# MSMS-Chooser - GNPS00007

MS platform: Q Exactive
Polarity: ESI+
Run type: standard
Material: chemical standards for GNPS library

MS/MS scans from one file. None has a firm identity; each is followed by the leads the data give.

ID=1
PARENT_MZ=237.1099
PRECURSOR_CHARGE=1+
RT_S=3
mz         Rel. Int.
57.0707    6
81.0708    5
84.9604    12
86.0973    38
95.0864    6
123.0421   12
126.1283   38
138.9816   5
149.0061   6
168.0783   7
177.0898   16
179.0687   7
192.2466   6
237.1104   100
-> Neutral losses: C2H4O2 to 177.0898. By mass alone: 95.0864 C7H11+, 81.0708 C6H9+, 57.0707 C4H9+. Formula: undetermined. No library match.

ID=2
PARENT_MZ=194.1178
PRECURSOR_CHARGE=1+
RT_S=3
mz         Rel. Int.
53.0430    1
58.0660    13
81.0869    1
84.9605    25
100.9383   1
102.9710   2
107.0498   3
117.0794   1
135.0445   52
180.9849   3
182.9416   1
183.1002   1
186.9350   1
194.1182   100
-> [M]+ of C11H16NO2; best candidate, uncertain: (4-carboxyphenyl)methyl-trimethylazanium, C[N+](C)(C)Cc1ccc(C(=O)O)cc1. Confidence 0.52.
Possible structures for C11H16NO2 [M]+ (probability): (4-carboxyphenyl)methyl-trimethylazanium, C[N+](C)(C)Cc1ccc(C(=O)O)cc1: 0.52; (3-carboxyphenyl)methyl-trimethylazanium, C[N+](C)(C)Cc1cccc(C(=O)O)c1: 0.05; other: 0.43
Annotated peaks: 194.1182 precursor; 135.0445 C8H7O2+ (C3H9N lost); 107.0498 C7H7O+ (C4H9NO lost); 58.0660 C3H8N+

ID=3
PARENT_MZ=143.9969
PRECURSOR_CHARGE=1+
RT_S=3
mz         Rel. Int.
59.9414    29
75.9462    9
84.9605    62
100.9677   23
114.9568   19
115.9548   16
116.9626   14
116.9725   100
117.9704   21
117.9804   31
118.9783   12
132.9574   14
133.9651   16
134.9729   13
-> Reads as inorganic or metal-containing ion. Confidence 0.80.

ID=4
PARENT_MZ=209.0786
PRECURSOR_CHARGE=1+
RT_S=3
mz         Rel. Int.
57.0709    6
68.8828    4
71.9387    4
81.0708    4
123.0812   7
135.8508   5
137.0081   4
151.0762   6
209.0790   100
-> Ion formula probably C9H14NaO4+. A better scan would help confirm this. Confidence 0.82.
Annotated peaks: 209.0790 precursor; 151.0762 C9H11O2+ (H3NaO2 lost); 123.0812 C8H11O+ (CH3NaO3 lost); 81.0708 C6H9+; 57.0709 C4H9+

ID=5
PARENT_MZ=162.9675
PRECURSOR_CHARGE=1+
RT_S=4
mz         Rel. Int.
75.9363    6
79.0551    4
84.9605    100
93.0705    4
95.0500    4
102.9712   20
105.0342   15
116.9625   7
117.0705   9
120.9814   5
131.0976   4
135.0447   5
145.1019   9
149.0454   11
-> Formula: undetermined. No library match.

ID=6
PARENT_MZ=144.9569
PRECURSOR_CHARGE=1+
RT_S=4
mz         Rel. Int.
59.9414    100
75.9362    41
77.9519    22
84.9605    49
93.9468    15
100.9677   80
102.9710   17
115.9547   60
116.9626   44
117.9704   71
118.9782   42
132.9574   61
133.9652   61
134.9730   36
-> Reads as inorganic or metal-containing ion. Confidence 0.80.

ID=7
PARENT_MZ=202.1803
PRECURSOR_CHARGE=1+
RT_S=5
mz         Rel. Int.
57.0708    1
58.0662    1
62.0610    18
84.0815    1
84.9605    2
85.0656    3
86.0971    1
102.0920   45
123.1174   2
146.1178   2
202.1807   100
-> [M+H]+ of C11H23NO2, probably 4-Hydroxy-1-(2-hydroxyethyl)-2,2,6,6-tetramethylpiperidine, CC1(C)CC(O)CC(C)(C)N1CCO. Class: Piperidines. Confidence 0.78.
Possible structures for C11H23NO2 [M+H]+ (probability): 4-Hydroxy-1-(2-hydroxyethyl)-2,2,6,6-tetramethylpiperidine, CC1(C)CC(O)CC(C)(C)N1CCO: 0.78; 1-(2-hydroxyethyl)-2,2,5,6-tetramethylpiperidin-4-ol, CC1C(O)CC(C)(C)N(CCO)C1C: 0.04; 1-(2-hydroxyethyl)-2,2,5,5-tetramethylpiperidin-4-ol, CC1(C)CN(CCO)C(C)(C)CC1O: 0.04; other: 0.14
Annotated peaks: 202.1807 precursor; 146.1178 C7H16NO2+ (C4H8 lost); 123.1174 C9H15+ (C2H9NO2 lost); 102.0920 C5H12NO+; 85.0656 C5H9O+; 62.0610 C2H8NO+

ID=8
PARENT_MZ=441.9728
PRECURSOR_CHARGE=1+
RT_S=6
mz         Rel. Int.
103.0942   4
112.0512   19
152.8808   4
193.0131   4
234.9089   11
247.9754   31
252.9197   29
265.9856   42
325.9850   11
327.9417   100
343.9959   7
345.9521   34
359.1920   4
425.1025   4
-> Reads as inorganic or metal-containing ion. Confidence 0.65.

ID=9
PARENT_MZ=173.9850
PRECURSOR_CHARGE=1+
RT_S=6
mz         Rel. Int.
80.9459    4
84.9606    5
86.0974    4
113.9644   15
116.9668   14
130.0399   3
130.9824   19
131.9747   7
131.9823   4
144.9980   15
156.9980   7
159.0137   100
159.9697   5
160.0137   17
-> Reads as inorganic or metal-containing ion. Confidence 0.80.

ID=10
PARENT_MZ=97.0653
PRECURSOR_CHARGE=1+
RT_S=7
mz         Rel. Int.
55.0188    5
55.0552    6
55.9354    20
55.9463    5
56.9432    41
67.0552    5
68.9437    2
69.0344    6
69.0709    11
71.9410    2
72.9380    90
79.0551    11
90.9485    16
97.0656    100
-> Neutral losses: H2O to 79.0551, CO to 69.0709. By mass alone: 79.0551 C6H7+, 69.0344 C4H5O+. Formula: undetermined. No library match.

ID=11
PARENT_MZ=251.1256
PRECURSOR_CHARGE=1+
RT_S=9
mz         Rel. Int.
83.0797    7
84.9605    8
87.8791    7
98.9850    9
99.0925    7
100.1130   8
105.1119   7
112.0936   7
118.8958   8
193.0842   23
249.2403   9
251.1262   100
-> Ion formula probably C12H20NaO4+.

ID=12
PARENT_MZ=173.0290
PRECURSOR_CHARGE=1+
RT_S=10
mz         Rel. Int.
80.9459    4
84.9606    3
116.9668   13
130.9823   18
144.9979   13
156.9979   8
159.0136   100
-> Neutral losses: C2H4 to 144.9979, C3H6 to 130.9823, C4H8 to 116.9668. Formula: undetermined. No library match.

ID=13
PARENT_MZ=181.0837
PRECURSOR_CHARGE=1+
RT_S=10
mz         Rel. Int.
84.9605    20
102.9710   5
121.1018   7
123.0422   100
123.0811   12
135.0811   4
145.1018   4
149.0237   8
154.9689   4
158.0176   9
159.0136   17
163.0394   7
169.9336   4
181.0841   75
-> Ion formula probably C8H14NaO3+. Confidence 0.87.
Possible structures for C8H14O3 [M+Na]+ (probability): 1-hydroxypropyl 2-methylbut-2-enoate, CC=C(C)C(=O)OC(O)CC: 0.27; 4-hydroxy-4-methylheptane-2,6-dione, CC(=O)CC(C)(O)CC(C)=O: 0.09; 1-hydroxypropyl 3-methylbut-2-enoate, CCC(O)OC(=O)C=C(C)C: 0.07; 6-hydroxy-6-methylheptane-2,4-dione, CC(=O)CC(=O)CC(C)(C)O: 0.06; other: 0.51
Annotated peaks: 181.0841 precursor; 123.0811 C8H11O+ (H3NaO2 lost); 123.0422 C5H8NaO2+ (C3H6O lost)

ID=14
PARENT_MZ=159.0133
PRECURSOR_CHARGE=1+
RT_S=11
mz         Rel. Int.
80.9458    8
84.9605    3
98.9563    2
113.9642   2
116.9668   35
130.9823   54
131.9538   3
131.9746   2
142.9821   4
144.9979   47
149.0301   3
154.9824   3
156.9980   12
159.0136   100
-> Reads as inorganic or metal-containing ion. Confidence 0.80.

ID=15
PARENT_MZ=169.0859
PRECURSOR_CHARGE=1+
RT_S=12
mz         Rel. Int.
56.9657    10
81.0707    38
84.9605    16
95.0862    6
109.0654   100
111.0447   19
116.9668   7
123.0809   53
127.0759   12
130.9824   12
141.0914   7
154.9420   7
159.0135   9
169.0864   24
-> C9H13O3+; most likely C9H12O3 as [M+H]+. No structure assigned. Confidence 0.90.
Possible structures for C9H12O3 [M+H]+ (probability): 3-methyl-2-(3-oxobutyl)-2H-furan-5-one, CC(=O)CCC1OC(=O)C=C1C: 0.18; 3,5-dimethyl-5-(2-oxopropyl)furan-2-one, CC(=O)CC1(C)C=C(C)C(=O)O1: 0.14; CC(=O)CCC1=C(C)COC1=O (in silico): 0.07; CC(=O)CC1OC(=O)C(C)=C1C (in silico): 0.03; other: 0.58
Annotated peaks: 169.0864 precursor; 141.0914 C8H13O2+ (CO lost); 127.0759 C7H11O2+ (C2H2O lost); 123.0809 C8H11O+ (CH2O2 lost); 111.0447 C6H7O2+ (C3H6O lost); 109.0654 C7H9O+ (C2H4O2 lost); 95.0862 C7H11+ (C2H2O3 lost); 81.0707 C6H9+ (C3H4O3 lost)
